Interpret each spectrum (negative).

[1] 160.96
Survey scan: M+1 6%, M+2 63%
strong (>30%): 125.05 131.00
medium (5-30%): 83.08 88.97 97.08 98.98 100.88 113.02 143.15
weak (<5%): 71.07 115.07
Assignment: Ion formula probably C6H3Cl2O-. This scan alone may not settle the call. Observed at 40.0 min. Energy setting: 35.

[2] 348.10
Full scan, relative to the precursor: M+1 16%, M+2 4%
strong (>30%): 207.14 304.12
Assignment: Ion formula probably C16H18N3O4S-. This scan alone may not settle the call. Observed at 40.0 min. Energy setting: 35.

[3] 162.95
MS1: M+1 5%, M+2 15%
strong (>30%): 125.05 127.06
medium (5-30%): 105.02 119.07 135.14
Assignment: Ion formula probably C6H3Cl2O-. What was isolated is the M+2 isotope of that ion. Observed at 40.0 min. Energy setting: 35.

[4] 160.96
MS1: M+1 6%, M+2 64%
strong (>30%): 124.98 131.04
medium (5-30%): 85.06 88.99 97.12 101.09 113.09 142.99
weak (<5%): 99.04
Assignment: Ion formula probably C6H3Cl2O-. Possibly formed in the source. (p = 0.71). Observed at 40.0 min. Energy setting: 35.

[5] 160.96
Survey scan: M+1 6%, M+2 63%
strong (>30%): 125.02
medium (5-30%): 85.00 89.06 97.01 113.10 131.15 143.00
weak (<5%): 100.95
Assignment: Ion formula probably C6H3Cl2O-. This scan alone may not settle the call. Observed at 40.1 min. Energy setting: 35.

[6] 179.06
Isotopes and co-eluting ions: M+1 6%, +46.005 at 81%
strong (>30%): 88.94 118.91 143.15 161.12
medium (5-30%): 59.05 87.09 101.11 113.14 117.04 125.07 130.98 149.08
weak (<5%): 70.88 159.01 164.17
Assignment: Ion formula probably C6H11O6-. This scan alone may not settle the call. Observed at 40.0 min. Energy setting: 35.

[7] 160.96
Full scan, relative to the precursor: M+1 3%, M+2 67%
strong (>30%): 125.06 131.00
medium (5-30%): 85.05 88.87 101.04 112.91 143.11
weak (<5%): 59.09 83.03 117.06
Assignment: Ion formula probably C6H3Cl2O-. This scan alone may not settle the call. Observed at 40.0 min. Energy setting: 35.

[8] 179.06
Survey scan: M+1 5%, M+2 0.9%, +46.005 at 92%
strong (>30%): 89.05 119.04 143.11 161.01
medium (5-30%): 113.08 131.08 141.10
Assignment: Ion formula probably C6H11O6-. This scan alone may not settle the call. Observed at 40.1 min. Energy setting: 35.

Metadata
Listed for the study as a whole: Jatropha curcas, blank sample
Mass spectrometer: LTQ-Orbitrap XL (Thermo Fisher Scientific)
Sample: organism: Jatropha curcas; tissue: fruit; dev stage: stage 4; isolate: KDRI2022_SE15_JC0004
Data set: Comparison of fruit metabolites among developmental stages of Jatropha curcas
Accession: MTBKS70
